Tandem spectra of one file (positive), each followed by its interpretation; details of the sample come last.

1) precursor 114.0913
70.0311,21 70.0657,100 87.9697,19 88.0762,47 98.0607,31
C6H12NO+; most likely C6H11NO as [M+H]+. No structure assigned. The spectrum may be mixed. RT = 3.6 min Collision energy 35.
Peaks:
  70.0657: C4H8N+ (loss of C2H4O)
  88.0762: C4H10NO+ (loss of C2H2)
  98.0607: C5H8NO+ (loss of CH4)
Possible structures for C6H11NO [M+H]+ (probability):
  2,4,5-trimethyl-2,5-dihydro-1,3-oxazole, CC1=NC(C)OC1C (0.26)
  something else (0.74)

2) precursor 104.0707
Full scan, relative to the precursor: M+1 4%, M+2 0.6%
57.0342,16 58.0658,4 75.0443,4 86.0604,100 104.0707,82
Tentatively 3-aminoisobutanoic acid, CC(CN)C(=O)O or a related isomer (C4H9NO2, [M+H]+). RT = 3.5 min Collision energy 35.
Peaks:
  57.0342: C3H5O+ (loss of CH5NO)
  58.0658: C3H8N+ (loss of CH2O2)
  75.0443: C3H7O2+ (loss of CH3N)
  86.0604: C4H8NO+ (loss of H2O)
  104.0707: C4H10NO2+ (precursor)
Possible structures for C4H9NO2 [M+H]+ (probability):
  3-aminoisobutanoic acid, CC(CN)C(=O)O (0.40)
  something else (0.60)

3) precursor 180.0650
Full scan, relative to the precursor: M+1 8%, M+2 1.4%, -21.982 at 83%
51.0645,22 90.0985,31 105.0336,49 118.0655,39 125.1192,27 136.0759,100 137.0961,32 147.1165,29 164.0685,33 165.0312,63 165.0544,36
C9H10NO3+; most likely C9H9NO3 as [M+H]+. No structure assigned. Much of the strong signal is not assigned to this ion. RT = 3.0 min Collision energy 35.

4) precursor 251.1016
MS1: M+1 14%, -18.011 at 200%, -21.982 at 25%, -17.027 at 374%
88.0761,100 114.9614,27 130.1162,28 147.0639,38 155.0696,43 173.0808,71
Tentative composition C7H20N2NaO4S+. Another ion of the same compound would help confirm this. RT = 3.5 min Collision energy 35.

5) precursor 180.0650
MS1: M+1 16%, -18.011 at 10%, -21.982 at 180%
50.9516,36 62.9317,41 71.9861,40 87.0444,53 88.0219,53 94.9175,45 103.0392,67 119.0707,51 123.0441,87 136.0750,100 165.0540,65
C9H10NO3+; most likely C9H9NO3 as [M+H]+. No structure assigned. RT = 3.5 min Collision energy 35.

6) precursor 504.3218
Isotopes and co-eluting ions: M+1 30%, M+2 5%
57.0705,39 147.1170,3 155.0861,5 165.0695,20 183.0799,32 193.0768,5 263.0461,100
[M+NH4]+ of C29H43O4P; best candidate, uncertain: CC(C)(C)c1cc2c(c(C(C)(C)C)c1)OP(=O)(O)Oc1c(cc(C(C)(C)C)cc1C(C)(C)C)C2. A better scan would help confirm this. RT = 3.2 min Collision energy 70.
Peaks:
  57.0705: C4H9+
  155.0861: C12H11+
  165.0695: C13H9+
  183.0799: C13H11O+
  263.0461: C13H12O4P+
Possible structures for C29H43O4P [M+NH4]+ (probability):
  CC(C)(C)c1cc2c(c(C(C)(C)C)c1)OP(=O)(O)Oc1c(cc(C(C)(C)C)cc1C(C)(C)C)C2 (0.57)
  something else (0.43)

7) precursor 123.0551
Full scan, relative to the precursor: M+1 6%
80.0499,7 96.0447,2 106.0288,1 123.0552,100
[M+H]+ of C6H6N2O, probably Nicotinamide, NC(=O)c1cccnc1. Likely class: Pyridines and derivatives. RT = 2.8 min Collision energy 35.
Peaks:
  80.0499: C5H6N+ (loss of HNCO)
  96.0447: C5H6NO+ (loss of HCN)
  106.0288: C6H4NO+ (loss of NH3)
  123.0552: C6H7N2O+ (precursor)
Possible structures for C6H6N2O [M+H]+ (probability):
  Nicotinamide, NC(=O)c1cccnc1 (0.88)
  something else (0.12)

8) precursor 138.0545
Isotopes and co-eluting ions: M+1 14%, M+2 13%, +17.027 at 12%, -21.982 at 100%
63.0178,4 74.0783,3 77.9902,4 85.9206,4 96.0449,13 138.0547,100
Ion formula C7H8NO2+; adduct and structure open. RT = 3.8 min Collision energy 35.

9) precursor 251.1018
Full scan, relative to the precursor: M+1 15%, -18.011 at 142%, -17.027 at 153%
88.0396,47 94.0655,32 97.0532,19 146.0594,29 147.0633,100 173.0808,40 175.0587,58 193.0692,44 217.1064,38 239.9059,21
C12H15N2O4+; most likely C12H14N2O4 as [M+H]+. No structure assigned. Much of the strong signal is not assigned to this ion. RT = 3.0 min Collision energy 35.

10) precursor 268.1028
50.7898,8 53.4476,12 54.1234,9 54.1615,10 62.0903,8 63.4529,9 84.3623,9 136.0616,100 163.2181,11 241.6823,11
Ion formula C10H14N5O4+; adduct and structure open. A better scan would help confirm this. The spectrum may be mixed. RT = 3.2 min Collision energy 35.
Peaks:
  136.0616: C5H6N5+ (loss of C5H8O4)
Possible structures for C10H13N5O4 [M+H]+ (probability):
  Adenosine, Nc1ncnc2c1ncn2C1OC(CO)C(O)C1O (0.25)
  2-(6-aminopurin-9-yl)-5-methoxyoxolane-3,4-diol, COC1OC(n2cnc3c(N)ncnc32)C(O)C1O (0.04)
  2-(hydroxymethyl)-5-(2-imino-1H-purin-9-yl)oxolane-3,4-diol, N=c1nc2c(c[nH]1)ncn2C1OC(CO)C(O)C1O (0.04)
  something else (0.67)

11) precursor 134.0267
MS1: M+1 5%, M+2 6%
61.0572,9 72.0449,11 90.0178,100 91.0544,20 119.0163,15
Tentative composition C4H8NO2S+. A better scan would help confirm this. Much of the strong signal is not assigned to this ion. RT = 3.4 min Collision energy 35.

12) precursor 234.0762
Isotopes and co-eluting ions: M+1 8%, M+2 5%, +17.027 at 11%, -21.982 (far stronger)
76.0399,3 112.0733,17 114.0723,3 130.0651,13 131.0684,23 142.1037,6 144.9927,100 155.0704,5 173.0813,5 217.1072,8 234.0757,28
[M+Na]+ of C7H17NO4S; best candidate, uncertain: C[N+](C)(CCO)CCCS(=O)(=O)[O-]. Likely class: Organic sulfonic acids and derivatives. RT = 3.3 min Collision energy 35.
Peaks:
  112.0733: C4H11NNaO+ (loss of C3H6O3S)
  144.9927: C3H6NaO3S+ (loss of C4H11NO)
  234.0757: C7H17NNaO4S+ (precursor)
Possible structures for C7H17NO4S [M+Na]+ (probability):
  C[N+](C)(CCO)CCCS(=O)(=O)[O-] (0.56)
  something else (0.44)

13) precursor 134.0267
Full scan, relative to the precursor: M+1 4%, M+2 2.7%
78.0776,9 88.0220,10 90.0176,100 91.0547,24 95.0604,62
Tentative composition C4H8NO2S+. A better scan would help confirm this. Much of the strong signal is not assigned to this ion. RT = 3.7 min Collision energy 35.

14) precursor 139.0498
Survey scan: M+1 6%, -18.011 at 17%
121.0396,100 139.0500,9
[M+H]+ of C6H6N2O2; best candidate, uncertain: Urocanic acid, O=C(O)C=Cc1cnc[nH]1. RT = 2.9 min Collision energy 35.
Peaks:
  121.0396: C6H5N2O+ (loss of H2O)
  139.0500: C6H7N2O2+ (precursor)
Possible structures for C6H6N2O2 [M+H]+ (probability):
  Urocanic acid, O=C(O)C=Cc1cnc[nH]1 (0.55)
  2-aminonicotinic acid, Nc1ncccc1C(=O)O (0.12)
  4-aminonicotinic acid, Nc1ccncc1C(=O)O (0.06)
  something else (0.27)

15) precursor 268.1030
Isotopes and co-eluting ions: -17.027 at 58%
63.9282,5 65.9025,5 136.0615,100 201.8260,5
C10H14N5O4+; most likely C10H13N5O4 as [M+H]+. No structure assigned. RT = 3.6 min Collision energy 35.
Peaks:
  136.0615: C5H6N5+ (loss of C5H8O4)
Possible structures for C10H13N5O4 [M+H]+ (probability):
  Adenosine, Nc1ncnc2c1ncn2C1OC(CO)C(O)C1O (0.27)
  2-(hydroxymethyl)-5-(2-imino-1H-purin-9-yl)oxolane-3,4-diol, N=c1nc2c(c[nH]1)ncn2C1OC(CO)C(O)C1O (0.04)
  something else (0.69)

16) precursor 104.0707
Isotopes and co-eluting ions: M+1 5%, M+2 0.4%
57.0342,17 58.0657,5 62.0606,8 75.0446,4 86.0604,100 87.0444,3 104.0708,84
Tentatively 3-aminoisobutanoic acid, CC(CN)C(=O)O or a related isomer (C4H9NO2, [M+H]+). RT = 3.1 min Collision energy 35.
Peaks:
  57.0342: C3H5O+ (loss of CH5NO)
  58.0657: C3H8N+ (loss of CH2O2)
  62.0606: C2H8NO+ (loss of C2H2O)
  75.0446: C3H7O2+ (loss of CH3N)
  86.0604: C4H8NO+ (loss of H2O)
  104.0708: C4H10NO2+ (precursor)
Possible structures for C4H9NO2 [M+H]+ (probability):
  3-aminoisobutanoic acid, CC(CN)C(=O)O (0.39)
  something else (0.61)

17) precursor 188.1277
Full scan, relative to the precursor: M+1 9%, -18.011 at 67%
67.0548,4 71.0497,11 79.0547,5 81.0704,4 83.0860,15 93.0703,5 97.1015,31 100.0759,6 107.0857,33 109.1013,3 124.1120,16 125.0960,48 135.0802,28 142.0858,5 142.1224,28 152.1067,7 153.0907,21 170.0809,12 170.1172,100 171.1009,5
[M+H]+ of C9H17NO3; best candidate, uncertain: 9-amino-9-oxononanoic acid, NC(=O)CCCCCCCC(=O)O. Likely class: Fatty Acyls. RT = 2.9 min Collision energy 35.
Peaks:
  67.0548: C5H7+ (loss of C4H11NO3)
  71.0497: C4H7O+ (loss of C5H11NO2)
  79.0547: C6H7+ (loss of C3H11NO3)
  83.0860: C6H11+ (loss of C3H7NO3)
  93.0703: C7H9+ (loss of C2H9NO3)
  97.1015: C7H13+ (loss of C2H5NO3)
  100.0759: C5H10NO+ (loss of C4H8O2)
  107.0857: C8H11+ (loss of CH7NO3)
  124.1120: C8H14N+ (loss of CH2O2 + H2O)
  125.0960: C8H13O+ (loss of CH5NO2)
  135.0802: C9H11O+ (loss of 2 H2O + NH3)
  142.0858: C7H12NO2+ (loss of C2H6O)
  142.1224: C8H16NO+ (loss of CH2O2)
  152.1067: C9H14NO+ (loss of 2 H2O)
  153.0907: C9H13O2+ (loss of H2O + NH3)
  170.1172: C9H16NO2+ (loss of H2O)
  171.1009: C9H15O3+ (loss of NH3)
Possible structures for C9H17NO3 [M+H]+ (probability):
  9-amino-9-oxononanoic acid, NC(=O)CCCCCCCC(=O)O (0.52)
  8-amino-7-oxononanoic acid, CC(N)C(=O)CCCCCC(=O)O (0.07)
  8-amino-2-methyl-8-oxooctanoic acid, CC(CCCCCC(N)=O)C(=O)O (0.05)
  something else (0.36)

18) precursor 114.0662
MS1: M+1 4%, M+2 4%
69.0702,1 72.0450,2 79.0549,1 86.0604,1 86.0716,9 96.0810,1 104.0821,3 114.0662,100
Tentatively Creatinine, CN1CC(=O)NC1=N or a related isomer (C4H7N3O, [M+H]+). Likely class: Carboxylic acids and derivatives. RT = 3.6 min Collision energy 35.
Peaks:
  72.0450: C3H6NO+ (loss of CH2N2)
  86.0716: C3H8N3+ (loss of CO)
  114.0662: C4H8N3O+ (precursor)
Possible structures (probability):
  Creatinine, CN1CC(=O)NC1=N as [M+H]+ (0.27)
  Creatine, CN(CC(=O)O)C(=N)N as [M+H-H2O]+ (0.07)
  something else (0.66)

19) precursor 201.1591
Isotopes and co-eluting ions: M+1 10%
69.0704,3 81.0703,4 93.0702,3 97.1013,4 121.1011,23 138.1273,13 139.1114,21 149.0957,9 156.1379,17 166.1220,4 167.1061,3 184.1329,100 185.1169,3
[M+H]+ of C10H20N2O2; best candidate, uncertain: decanediamide, NC(=O)CCCCCCCCC(N)=O. Likely class: Fatty Acyls. RT = 3.1 min Collision energy 35.
Peaks:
  81.0703: C6H9+ (loss of C4H12N2O2)
  97.1013: C7H13+ (loss of C3H8N2O2)
  121.1011: C9H13+ (loss of CH8N2O2)
  138.1273: C9H16N+ (loss of CH5NO2)
  139.1114: C9H15O+ (loss of CH6N2O)
  156.1379: C9H18NO+ (loss of CH3NO)
  166.1220: C10H16NO+ (loss of H2O + NH3)
  184.1329: C10H18NO2+ (loss of NH3)
Possible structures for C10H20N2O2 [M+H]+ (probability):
  decanediamide, NC(=O)CCCCCCCCC(N)=O (0.63)
  2-methylnonanediamide, CC(CCCCCCC(N)=O)C(N)=O (0.03)
  something else (0.34)

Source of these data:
Sample origin: Mus musculus
Instrument: Thermo Q Exactive Orbitrap
Material: maternal serum
Health: normal pregnancy (euglycemic)
Time: embryonic day 18
Treatment: 13C-glucose infusion of dam for 3 hours
Genotype: wild type dam
Run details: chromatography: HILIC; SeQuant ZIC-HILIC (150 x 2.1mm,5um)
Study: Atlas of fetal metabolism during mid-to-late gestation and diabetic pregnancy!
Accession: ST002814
